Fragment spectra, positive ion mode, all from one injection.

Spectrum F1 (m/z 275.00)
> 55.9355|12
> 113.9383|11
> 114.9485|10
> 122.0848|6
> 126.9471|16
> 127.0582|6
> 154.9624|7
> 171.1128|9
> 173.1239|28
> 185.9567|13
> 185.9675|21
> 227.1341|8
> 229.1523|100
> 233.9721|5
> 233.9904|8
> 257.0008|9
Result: Likely inorganic or metal-containing ion. A better scan would help confirm this. Confidence 0.78. Elutes at 6.2 min.

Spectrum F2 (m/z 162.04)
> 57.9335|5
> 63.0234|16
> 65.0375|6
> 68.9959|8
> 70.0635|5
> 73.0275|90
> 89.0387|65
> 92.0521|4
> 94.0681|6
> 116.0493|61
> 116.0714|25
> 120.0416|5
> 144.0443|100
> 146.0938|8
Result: No formula scored well. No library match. Elutes at 6.2 min.

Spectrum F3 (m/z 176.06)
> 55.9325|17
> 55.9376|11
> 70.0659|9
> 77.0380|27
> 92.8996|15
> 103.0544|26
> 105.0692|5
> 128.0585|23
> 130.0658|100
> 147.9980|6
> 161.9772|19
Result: Likely inorganic or metal-containing ion. A better scan would help confirm this. Confidence 0.78. Elutes at 6.2 min.

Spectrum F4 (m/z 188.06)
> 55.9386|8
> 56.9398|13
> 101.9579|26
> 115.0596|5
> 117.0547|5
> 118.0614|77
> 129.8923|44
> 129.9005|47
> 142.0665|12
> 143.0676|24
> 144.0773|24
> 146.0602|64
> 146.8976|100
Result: Likely inorganic or metal-containing ion. A better scan would help confirm this. Confidence 0.78. Elutes at 6.2 min.

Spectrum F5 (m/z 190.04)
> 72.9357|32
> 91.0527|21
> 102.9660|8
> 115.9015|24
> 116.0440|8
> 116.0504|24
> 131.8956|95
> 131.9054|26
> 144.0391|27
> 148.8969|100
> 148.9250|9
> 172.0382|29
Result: Likely inorganic or metal-containing ion. A better scan would help confirm this. Confidence 0.78. Elutes at 6.2 min.

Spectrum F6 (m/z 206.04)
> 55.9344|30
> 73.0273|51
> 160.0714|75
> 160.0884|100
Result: Likely siloxane background ion. A better scan would help confirm this. Confidence 0.93. Elutes at 6.2 min.

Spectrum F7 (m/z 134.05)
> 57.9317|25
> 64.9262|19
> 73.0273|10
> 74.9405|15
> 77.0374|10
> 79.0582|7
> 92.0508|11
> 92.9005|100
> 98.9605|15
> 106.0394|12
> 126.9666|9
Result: Likely inorganic or metal-containing ion. Confidence 0.80. Elutes at 6.2 min.

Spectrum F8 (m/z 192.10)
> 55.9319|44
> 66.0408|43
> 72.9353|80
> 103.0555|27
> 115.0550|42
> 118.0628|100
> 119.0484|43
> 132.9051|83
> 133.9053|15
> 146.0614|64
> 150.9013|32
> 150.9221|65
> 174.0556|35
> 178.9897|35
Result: Likely inorganic or metal-containing ion. A better scan would help confirm this. Confidence 0.78. Elutes at 6.2 min.

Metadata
Source: Mus musculus
Instrument: ABI Sciex 5600 TripleTOF
Run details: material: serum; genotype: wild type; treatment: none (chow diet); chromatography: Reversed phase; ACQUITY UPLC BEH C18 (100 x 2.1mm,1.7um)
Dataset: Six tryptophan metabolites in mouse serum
